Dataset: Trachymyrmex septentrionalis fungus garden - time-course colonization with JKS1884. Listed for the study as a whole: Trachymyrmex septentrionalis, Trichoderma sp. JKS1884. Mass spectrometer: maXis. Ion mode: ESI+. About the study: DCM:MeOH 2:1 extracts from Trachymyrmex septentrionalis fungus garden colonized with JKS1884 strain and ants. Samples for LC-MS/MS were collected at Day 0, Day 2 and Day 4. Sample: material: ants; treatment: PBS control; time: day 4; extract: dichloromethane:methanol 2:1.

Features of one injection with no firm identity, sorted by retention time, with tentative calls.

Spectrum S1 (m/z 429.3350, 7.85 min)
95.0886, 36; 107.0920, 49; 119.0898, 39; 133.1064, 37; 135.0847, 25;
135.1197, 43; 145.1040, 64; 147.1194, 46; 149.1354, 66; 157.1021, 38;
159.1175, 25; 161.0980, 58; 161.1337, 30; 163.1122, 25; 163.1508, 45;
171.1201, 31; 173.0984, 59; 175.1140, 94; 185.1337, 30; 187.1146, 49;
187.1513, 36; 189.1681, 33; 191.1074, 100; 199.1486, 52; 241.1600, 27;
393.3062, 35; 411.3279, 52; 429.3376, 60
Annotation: Composition C28H45O3+; not identified further. This scan alone may not settle the call. Much of the strong signal is not assigned to this ion.

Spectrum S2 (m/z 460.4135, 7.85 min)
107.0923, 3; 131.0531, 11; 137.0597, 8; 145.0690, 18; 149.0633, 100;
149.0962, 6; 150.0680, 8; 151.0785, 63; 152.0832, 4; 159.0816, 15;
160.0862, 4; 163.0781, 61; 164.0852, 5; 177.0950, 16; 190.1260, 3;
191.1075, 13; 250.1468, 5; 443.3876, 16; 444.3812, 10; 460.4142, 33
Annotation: Best ion formula, uncertain: C30H54NO2+. Much of the strong signal is not assigned to this ion.

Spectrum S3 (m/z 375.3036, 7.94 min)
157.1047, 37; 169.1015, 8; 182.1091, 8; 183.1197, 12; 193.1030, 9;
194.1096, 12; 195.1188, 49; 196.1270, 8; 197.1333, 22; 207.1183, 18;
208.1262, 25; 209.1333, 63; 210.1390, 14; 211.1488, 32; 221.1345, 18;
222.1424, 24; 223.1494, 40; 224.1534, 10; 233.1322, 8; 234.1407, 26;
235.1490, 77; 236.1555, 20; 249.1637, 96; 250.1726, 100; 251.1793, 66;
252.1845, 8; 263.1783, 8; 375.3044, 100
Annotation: Best ion formula, uncertain: C28H39+. Another ion of the same compound would help confirm this. (p = 0.53).
Assigned peaks: 169.1015: C13H13+ | 193.1030: C15H13+ | 194.1096: C15H14+• | 195.1188: C15H15+ | 197.1333: C15H17+ | 207.1183: C16H15+ | 208.1262: C16H16+• | 209.1333: C16H17+ | 211.1488: C16H19+ | 221.1345: C17H17+ | 222.1424: C17H18+• | 223.1494: C17H19+ | 233.1322: C18H17+ | 234.1407: C18H18+• | 235.1490: C18H19+ | 249.1637: C19H21+ | 250.1726: C19H22+• | 251.1793: C19H23+ | 375.3044: C28H39+ precursor

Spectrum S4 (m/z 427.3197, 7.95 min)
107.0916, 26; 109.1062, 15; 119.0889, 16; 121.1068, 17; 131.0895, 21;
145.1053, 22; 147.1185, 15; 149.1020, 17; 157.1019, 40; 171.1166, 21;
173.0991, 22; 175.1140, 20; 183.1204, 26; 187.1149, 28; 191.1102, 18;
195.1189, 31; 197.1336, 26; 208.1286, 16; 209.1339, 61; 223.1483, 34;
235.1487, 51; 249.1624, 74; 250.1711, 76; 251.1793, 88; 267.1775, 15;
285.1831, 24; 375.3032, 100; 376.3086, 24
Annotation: Composition C28H43O3+; not identified further. This scan alone may not settle the call.

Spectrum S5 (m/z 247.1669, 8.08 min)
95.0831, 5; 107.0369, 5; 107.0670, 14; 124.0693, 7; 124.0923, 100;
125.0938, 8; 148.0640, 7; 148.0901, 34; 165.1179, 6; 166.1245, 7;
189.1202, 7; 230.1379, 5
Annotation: Best ion formula, uncertain: C12H19N6+. This scan alone may not settle the call. Much of the strong signal is not assigned to this ion.

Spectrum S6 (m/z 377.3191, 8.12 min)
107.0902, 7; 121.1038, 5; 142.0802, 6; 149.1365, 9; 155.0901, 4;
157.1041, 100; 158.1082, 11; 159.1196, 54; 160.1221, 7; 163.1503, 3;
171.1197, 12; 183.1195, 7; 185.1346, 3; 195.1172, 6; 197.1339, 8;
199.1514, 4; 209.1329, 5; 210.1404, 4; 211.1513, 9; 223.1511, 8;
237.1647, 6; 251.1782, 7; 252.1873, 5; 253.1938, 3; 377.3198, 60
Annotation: Composition C28H41+; not identified further. This scan alone may not settle the call. Much of the strong signal is not assigned to this ion.

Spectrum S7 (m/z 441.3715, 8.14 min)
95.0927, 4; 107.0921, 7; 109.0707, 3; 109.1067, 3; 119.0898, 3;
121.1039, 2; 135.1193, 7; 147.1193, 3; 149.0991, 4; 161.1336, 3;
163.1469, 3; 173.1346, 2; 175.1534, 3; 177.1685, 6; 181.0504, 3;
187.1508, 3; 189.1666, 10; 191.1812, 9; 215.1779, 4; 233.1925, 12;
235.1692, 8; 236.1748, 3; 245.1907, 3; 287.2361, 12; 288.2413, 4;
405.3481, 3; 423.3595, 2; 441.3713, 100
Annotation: Fragments with one fitting formula: 173.1346 C13H17+, 161.1336 C12H17+.

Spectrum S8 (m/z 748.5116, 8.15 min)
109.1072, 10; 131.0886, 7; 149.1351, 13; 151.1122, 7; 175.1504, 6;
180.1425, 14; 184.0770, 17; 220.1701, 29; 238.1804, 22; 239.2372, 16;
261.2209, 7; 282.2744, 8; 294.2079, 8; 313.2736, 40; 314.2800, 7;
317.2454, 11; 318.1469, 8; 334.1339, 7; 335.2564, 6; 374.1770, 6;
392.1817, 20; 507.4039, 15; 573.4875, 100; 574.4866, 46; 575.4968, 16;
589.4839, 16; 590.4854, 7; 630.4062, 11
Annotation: Likely formula C39H74NO10P ([M+H]+, ion C39H75NO10P+). Likely class: Glycerophospholipids. (p = 0.78).
Assigned peaks: 151.1122: C10H15O+ | 184.0770: C12H10NO+ | 220.1701: C14H22NO+ | 238.1804: C14H24NO2+ | 239.2372: C16H31O+ | 261.2209: C18H29O+ | 294.2079: C17H28NO3+ | 313.2736: C19H37O3+ | 318.1469: C14H25NO5P+ | 507.4039: C31H55O5+ | 573.4875: C37H65O4+ | 574.4866: C36H64NO4+ | 589.4839: C37H65O5+ | 630.4062: C37H59O6P+•

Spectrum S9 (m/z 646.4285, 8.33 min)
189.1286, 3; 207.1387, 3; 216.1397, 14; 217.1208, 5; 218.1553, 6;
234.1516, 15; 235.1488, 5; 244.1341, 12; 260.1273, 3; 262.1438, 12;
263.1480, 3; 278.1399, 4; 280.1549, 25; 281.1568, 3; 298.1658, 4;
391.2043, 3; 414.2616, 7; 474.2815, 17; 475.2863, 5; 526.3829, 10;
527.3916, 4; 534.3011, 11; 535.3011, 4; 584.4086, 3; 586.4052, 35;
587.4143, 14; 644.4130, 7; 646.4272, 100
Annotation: Likely formula C35H61NO8 ([M+Na]+, ion C35H61NNaO8+). (p = 0.72).
Assigned peaks: 189.1286: C13H17O+ | 207.1387: C13H19O2+ | 216.1397: C14H18NO+ | 217.1208: C12H18NaO2+ | 218.1553: C14H20NO+ | 234.1516: C14H20NO2+ | 235.1488: C18H19+ | 244.1341: C15H18NO2+ | 260.1273: C13H19NNaO3+ | 278.1399: C15H20NO4+ | 414.2616: C23H37NNaO4+ | 527.3916: C28H56NaO7+ | 646.4272: C35H61NNaO8+ precursor

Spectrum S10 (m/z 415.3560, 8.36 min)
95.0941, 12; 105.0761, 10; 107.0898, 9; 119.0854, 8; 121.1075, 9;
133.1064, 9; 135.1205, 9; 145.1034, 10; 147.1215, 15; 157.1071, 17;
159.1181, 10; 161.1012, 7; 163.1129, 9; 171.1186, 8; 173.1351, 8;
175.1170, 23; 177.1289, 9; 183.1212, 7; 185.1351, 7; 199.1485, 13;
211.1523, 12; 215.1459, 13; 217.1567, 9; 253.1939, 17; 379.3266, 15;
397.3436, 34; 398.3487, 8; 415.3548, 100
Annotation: Fragments with one fitting formula: 171.1186 C13H15+, 159.1181 C12H15+, 119.0854 C9H11+.

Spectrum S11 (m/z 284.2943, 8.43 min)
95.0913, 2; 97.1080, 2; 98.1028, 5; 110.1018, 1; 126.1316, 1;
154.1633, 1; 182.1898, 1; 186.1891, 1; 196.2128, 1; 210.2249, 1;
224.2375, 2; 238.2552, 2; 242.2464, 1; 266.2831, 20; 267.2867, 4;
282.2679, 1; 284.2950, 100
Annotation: Composition C18H38NO+; not identified further. This scan alone may not settle the call.

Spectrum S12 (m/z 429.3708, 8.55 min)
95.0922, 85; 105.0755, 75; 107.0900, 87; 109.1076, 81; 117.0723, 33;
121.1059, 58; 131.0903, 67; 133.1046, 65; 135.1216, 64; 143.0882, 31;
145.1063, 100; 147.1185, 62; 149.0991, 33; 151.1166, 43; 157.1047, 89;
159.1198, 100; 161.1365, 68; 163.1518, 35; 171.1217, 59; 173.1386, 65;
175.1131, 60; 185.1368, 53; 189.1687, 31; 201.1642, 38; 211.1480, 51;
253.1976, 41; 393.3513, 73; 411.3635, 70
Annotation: Composition C29H49O2+; not identified further. This scan alone may not settle the call. Much of the strong signal is not assigned to this ion.

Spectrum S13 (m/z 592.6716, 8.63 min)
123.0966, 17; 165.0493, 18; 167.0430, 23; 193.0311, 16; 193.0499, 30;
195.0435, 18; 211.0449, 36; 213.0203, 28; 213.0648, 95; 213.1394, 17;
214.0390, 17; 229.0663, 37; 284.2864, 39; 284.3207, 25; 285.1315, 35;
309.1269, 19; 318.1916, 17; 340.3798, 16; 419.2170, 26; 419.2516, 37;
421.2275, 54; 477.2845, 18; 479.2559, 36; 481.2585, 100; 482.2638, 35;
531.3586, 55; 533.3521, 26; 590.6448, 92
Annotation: Best ion formula, uncertain: C41H86N+. This scan alone may not settle the call.

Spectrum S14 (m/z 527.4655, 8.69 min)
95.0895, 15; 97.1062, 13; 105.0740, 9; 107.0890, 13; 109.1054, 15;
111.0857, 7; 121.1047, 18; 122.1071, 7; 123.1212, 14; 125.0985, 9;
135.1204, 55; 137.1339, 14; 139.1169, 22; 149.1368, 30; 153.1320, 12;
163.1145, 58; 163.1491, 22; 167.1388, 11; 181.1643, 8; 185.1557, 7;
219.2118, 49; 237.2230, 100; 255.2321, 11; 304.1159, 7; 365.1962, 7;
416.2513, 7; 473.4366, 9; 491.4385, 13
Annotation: Composition C32H63O5+; not identified further. This scan alone may not settle the call. Much of the strong signal is not assigned to this ion.

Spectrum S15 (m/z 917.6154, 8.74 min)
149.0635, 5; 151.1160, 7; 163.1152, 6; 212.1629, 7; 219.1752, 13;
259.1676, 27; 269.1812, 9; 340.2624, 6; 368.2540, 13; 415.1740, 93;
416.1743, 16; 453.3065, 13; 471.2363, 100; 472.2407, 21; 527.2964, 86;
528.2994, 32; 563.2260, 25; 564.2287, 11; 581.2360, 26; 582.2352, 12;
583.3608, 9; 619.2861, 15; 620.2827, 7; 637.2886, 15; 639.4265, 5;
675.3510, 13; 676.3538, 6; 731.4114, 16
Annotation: Best ion formula, uncertain: C56H85O10+. This scan alone may not settle the call.
